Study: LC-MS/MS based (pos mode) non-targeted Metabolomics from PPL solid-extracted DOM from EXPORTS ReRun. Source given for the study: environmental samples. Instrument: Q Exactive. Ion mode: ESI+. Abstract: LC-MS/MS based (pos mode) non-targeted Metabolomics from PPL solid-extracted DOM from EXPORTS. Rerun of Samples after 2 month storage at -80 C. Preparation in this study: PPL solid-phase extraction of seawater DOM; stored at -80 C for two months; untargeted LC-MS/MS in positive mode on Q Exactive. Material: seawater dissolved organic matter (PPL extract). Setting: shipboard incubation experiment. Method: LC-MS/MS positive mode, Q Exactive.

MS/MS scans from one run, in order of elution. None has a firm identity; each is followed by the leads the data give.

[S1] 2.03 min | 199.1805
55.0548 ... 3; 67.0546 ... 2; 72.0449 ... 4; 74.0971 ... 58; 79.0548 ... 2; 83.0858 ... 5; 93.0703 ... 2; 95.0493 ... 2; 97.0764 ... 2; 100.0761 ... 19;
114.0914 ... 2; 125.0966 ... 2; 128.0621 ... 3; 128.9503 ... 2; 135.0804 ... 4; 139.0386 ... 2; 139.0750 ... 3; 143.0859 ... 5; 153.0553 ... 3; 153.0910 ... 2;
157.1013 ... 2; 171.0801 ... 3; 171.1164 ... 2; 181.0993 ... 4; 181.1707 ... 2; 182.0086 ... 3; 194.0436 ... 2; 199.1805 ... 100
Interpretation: C11H23N2O+; most likely C11H22N2O as [M+H]+. No structure assigned. (p = 0.90).
Peaks:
- 55.0548 C4H7+
- 72.0449 C3H6NO+
- 74.0971 C4H12N+
- 79.0548 C6H7+
- 83.0858 C6H11+
- 97.0764 C5H9N2+
- 100.0761 C5H10NO+ (C6H13N lost)
- 199.1805 C11H23N2O+ (precursor)
Chance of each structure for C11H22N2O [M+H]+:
- 3-cyclohexyl-1,1-diethylurea, CCN(CC)C(=O)NC1CCCCC1 0.20
- other 0.80

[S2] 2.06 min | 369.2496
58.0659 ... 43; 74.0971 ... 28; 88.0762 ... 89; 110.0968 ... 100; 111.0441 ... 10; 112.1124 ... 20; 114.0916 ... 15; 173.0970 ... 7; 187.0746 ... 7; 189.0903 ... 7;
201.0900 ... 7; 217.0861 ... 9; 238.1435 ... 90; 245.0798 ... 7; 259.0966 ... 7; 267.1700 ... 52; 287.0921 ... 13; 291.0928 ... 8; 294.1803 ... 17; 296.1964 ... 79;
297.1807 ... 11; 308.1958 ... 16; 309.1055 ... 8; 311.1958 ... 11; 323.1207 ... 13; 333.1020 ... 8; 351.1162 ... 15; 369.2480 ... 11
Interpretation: C18H33N4O4+; most likely C18H32N4O4 as [M+H]+. No structure assigned. This scan alone may not settle the call. (p = 0.71).
Peaks:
- 58.0659 C3H8N+
- 74.0971 C4H12N+
- 88.0762 C4H10NO+
- 110.0968 C7H12N+
- 111.0441 C6H7O2+
- 112.1124 C7H14N+
- 114.0916 C6H12NO+
- 173.0970 C12H13O+
- 238.1435 C13H20NO3+
- 267.1700 C14H23N2O3+
- 369.2480 C18H33N4O4+ (precursor)

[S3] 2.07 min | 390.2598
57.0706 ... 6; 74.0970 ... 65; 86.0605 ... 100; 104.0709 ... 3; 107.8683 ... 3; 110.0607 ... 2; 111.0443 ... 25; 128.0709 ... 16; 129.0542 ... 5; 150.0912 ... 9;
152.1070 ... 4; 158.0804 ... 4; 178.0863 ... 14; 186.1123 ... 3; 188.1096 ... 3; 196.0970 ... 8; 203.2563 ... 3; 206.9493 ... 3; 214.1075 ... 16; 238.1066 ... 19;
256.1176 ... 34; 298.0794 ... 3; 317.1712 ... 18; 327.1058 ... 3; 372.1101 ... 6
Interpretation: Best ion formula, uncertain: C18H36N3O6+. This scan alone may not settle the call. (p = 0.82).
Peaks:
- 57.0706 C4H9+
- 74.0970 C4H12N+
- 86.0605 C4H8NO+
- 111.0443 C6H7O2+
- 128.0709 C6H10NO2+
- 129.0542 C6H9O3+
- 150.0912 C9H12NO+
- 178.0863 C10H12NO2+
- 196.0970 C10H14NO3+
- 214.1075 C10H16NO4+
- 317.1712 C14H25N2O6+ (C4H11N lost)

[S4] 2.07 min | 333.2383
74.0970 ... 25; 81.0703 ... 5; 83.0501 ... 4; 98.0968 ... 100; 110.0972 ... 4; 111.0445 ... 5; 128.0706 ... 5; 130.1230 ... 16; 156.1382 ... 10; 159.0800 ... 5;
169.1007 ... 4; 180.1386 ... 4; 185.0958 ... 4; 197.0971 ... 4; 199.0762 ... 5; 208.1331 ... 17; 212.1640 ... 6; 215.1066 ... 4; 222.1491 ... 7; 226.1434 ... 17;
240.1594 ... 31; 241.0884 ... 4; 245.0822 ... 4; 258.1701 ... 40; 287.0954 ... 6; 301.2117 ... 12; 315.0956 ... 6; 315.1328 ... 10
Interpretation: Best ion formula, uncertain: C16H33N2O5+. This ion alone may not settle the call. (p = 0.89).
Peaks:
- 74.0970 C4H12N+
- 81.0703 C6H9+
- 98.0968 C6H12N+
- 110.0972 C7H12N+
- 111.0445 C6H7O2+
- 128.0706 C6H10NO2+
- 130.1230 C7H16NO+
- 156.1382 C9H18NO+
- 159.0800 C11H11O+
- 169.1007 C13H13+
- 222.1491 C13H20NO2+
- 240.1594 C13H22NO3+ (C3H11NO2 lost)
- 258.1701 C13H24NO4+ (C3H9NO lost)

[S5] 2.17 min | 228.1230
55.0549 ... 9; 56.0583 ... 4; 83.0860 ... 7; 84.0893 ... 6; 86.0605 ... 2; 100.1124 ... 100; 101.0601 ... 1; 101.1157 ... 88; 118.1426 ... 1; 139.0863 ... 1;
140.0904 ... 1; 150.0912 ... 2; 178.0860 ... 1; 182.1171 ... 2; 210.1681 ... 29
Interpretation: Ion formula C11H18NO4+; adduct and structure open. This scan alone may not settle the call.

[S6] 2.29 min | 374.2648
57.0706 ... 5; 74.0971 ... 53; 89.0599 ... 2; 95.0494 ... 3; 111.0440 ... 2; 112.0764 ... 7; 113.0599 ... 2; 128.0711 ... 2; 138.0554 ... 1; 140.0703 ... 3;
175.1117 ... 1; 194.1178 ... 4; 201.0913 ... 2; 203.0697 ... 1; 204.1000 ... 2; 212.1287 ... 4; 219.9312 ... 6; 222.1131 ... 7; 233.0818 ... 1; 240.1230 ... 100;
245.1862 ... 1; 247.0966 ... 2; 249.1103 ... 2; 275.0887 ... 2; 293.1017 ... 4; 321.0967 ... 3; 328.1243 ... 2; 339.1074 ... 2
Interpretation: Best ion formula, uncertain: C18H36N3O5+. This ion alone may not settle the call. Much of the strong signal is not assigned to this ion.

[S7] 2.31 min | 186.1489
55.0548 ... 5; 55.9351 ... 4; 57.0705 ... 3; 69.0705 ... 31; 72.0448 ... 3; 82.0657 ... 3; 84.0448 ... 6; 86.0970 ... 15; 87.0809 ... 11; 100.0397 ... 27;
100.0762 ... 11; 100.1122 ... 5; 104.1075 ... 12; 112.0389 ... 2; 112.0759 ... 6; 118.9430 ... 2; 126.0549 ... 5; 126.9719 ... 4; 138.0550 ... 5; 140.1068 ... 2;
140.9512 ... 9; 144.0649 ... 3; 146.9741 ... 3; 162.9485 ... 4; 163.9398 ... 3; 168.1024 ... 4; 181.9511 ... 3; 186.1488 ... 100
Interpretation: C10H20NO2+; most likely C10H19NO2 as [M+H]+. No structure assigned. (p = 0.83).
Peaks:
- 55.0548 C4H7+
- 57.0705 C4H9+
- 69.0705 C5H9+
- 72.0448 C3H6NO+
- 82.0657 C5H8N+
- 84.0448 C4H6NO+
- 86.0970 C5H12N+
- 87.0809 C5H11O+ (C5H9NO lost)
- 100.0397 C4H6NO2+ (C6H14 lost)
- 100.0762 C5H10NO+ (C5H10O lost)
- 100.1122 C6H14N+ (C4H6O2 lost)
- 104.1075 C5H14NO+ (C5H6O lost)
- 112.0759 C6H10NO+ (C4H10O lost)
- 140.1068 C8H14NO+ (C2H6O lost)
- 186.1488 C10H20NO2+ (precursor)

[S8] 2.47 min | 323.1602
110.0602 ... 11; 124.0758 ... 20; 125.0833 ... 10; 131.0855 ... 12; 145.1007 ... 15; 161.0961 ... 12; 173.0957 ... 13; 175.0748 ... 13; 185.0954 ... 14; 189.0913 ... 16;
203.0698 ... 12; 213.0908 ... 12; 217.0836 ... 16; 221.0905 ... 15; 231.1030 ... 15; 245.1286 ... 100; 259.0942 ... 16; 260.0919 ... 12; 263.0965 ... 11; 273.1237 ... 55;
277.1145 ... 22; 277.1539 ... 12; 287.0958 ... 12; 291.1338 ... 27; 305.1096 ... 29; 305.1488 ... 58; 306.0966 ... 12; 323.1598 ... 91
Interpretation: Best ion formula, uncertain: C16H23N2O5+. (p = 0.72).
Peaks:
- 110.0602 C6H8NO+
- 124.0758 C7H10NO+
- 131.0855 C10H11+
- 145.1007 C11H13+
- 161.0961 C11H13O+
- 173.0957 C12H13O+
- 189.0913 C12H13O2+
- 213.0908 C14H13O2+
- 231.1030 C14H15O3+ (C2H8N2O2 lost)
- 245.1286 C14H17N2O2+ (C2H6O3 lost)
- 260.0919 C14H14NO4+ (C2H9NO lost)
- 273.1237 C15H17N2O3+ (CH6O2 lost)
- 291.1338 C15H19N2O4+ (CH4O lost)
- 323.1598 C16H23N2O5+ (precursor)
